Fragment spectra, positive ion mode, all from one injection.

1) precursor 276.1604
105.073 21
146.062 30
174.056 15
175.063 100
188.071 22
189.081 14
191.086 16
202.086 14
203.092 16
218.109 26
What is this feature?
Likely formula C16H21NO3 ([M+H]+, ion C16H22NO3+). Confidence 0.81. Observed at 11.2 min.

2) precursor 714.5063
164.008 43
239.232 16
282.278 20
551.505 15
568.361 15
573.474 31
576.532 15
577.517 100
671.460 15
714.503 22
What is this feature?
Ion formula probably C37H74NNaO8P+. Class: Glycerophospholipids. Confidence 0.52. Observed at 10.3 min.

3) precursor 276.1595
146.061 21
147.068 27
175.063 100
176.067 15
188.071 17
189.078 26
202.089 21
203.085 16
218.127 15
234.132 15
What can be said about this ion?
Likely formula C16H21NO3 ([M+H]+, ion C16H22NO3+). Confidence 0.85. Observed at 9.1 min.
Ranked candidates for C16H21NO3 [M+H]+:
  10% 3-hydroxy-2-(7-hydroxyheptyl)-1H-quinolin-4-one, OCCCCCCCc1nc2ccccc2c(O)c1O (in silico)
  90% something else

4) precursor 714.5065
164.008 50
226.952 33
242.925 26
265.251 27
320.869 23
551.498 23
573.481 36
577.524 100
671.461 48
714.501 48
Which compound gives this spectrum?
Fragments: 671.461 C37H68O8P+, 265.251 C18H33O+. Ion formula probably C39H73NO8P+. Observed at 13.2 min.

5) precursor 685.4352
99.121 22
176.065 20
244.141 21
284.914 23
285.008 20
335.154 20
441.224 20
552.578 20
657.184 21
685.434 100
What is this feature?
Ion formula probably C42H63NaO4P+. Another ion of the same compound would help confirm this. Some main peaks are unassigned, so the spectrum may be mixed. Observed at 8.1 min.

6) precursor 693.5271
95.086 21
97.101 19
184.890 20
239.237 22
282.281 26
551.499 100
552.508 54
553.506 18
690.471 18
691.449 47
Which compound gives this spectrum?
Tentatively the lipid PE 32:0 (C37H74NO8P, [M+H]+). The selected precursor is its M+1 isotope peak. Confidence 0.61. Observed at 10.3 min.

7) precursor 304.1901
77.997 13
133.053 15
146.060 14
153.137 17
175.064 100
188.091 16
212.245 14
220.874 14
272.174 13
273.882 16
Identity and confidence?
Ion formula probably C18H26NO3+. Confidence 0.71. Observed at 9.2 min.

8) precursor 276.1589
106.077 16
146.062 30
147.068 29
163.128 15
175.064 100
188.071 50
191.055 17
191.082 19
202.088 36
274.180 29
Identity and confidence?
Likely formula C16H21NO3 ([M+H]+, ion C16H22NO3+). Observed at 11.8 min.

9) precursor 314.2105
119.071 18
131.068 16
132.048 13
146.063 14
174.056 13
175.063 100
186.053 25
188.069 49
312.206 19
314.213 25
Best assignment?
Fragments: 188.069 C11H10NO2+, 186.053 C11H8NO2+. Likely formula C20H27NO2 ([M+H]+, ion C20H28NO2+). Class: Quinolines and derivatives. Confidence 0.86. Observed at 10.5 min.
Ranked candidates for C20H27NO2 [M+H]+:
  14% 1-hydroxy-2-[(Z)-undec-4-enyl]quinolin-4-one, CCCCCCC=CCCCc1cc(=O)c2ccccc2n1O
  86% something else

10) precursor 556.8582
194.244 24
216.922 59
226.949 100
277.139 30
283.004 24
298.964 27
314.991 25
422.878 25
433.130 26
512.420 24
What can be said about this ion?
Formula candidates: C10H13BrCl2KN2O13+ (54% of fragment height). If right, neutral C10H13BrCl2N2O13, [M+K]+. Assuming C10H13BrCl2KN2O13+: peaks explained: 422.878 C7H11BrCl2KN2O7+, 314.991 C6H7N2O13+. Observed at 12.0 min.

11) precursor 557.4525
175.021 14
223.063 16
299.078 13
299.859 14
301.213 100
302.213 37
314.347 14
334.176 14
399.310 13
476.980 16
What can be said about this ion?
Ion formula probably C31H61N2O6+. A better scan would help confirm this. Observed at 9.0 min.

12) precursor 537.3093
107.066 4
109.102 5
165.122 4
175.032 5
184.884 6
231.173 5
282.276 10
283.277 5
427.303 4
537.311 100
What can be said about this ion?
Ion formula probably C31H47NaO4P+. Another ion of the same compound would help confirm this. Observed at 9.6 min.

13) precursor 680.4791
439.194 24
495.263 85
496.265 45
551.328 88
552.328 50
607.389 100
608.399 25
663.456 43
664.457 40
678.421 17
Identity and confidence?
Fragment formulas: 663.456 C42H64O4P+, 607.389 C38H56O4P+, 551.328 C34H48O4P+, 495.263 C30H40O4P+. Likely Tris(2,4-di-tert-butylphenyl)phosphate, CC(C)(C)c1ccc(OP(=O)(Oc2ccc(C(C)(C)C)cc2C(C)(C)C)Oc2ccc(C(C)(C)C)cc2C(C)(C)C)c(C(C)(C)C)c1 (C42H63O4P, [M+NH4]+). Class: Organic phosphoric acids and derivatives. Confidence 0.80. Observed at 9.6 min.
Ranked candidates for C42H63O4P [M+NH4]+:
  80% Tris(2,4-di-tert-butylphenyl)phosphate, CC(C)(C)c1ccc(OP(=O)(Oc2ccc(C(C)(C)C)cc2C(C)(C)C)Oc2ccc(C(C)(C)C)cc2C(C)(C)C)c(C(C)(C)C)c1
  20% something else

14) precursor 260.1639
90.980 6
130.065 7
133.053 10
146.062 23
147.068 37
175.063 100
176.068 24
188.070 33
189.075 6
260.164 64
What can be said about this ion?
[M+H]+ of C16H21NO2; probably 2-heptyl-3-hydroxy-4(1H)-Quinolone, CCCCCCCc1nc2ccccc2c(O)c1O or a near isomer. A better scan would help confirm this. Confidence 0.70. Observed at 12.5 min.
Ranked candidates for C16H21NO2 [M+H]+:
  38% 2-heptyl-3-hydroxy-4(1H)-Quinolone, CCCCCCCc1nc2ccccc2c(O)c1O
  62% something else

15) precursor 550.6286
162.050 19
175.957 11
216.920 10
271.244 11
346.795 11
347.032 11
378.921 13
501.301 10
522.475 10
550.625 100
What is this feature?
Ion formula probably C38H80N+. Observed at 11.8 min.

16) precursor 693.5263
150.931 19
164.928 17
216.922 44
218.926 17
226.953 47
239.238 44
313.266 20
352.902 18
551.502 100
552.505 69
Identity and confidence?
Ion formula probably C37H75NO8P+. The selected precursor is its M+1 isotope peak. Observed at 13.3 min.

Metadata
Source given for the study: Homo sapiens
MS platform: maXis
Study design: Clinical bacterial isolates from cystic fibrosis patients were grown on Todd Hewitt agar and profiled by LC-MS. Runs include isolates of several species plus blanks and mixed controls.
Preparation in this study: Isolates grown on Todd Hewitt agar plates, extracted and analyzed by LC-MS on a maXis qTOF.
Medium: Todd Hewitt agar
Material: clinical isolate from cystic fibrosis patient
Study: CF Strains Todd Hewitt Agar
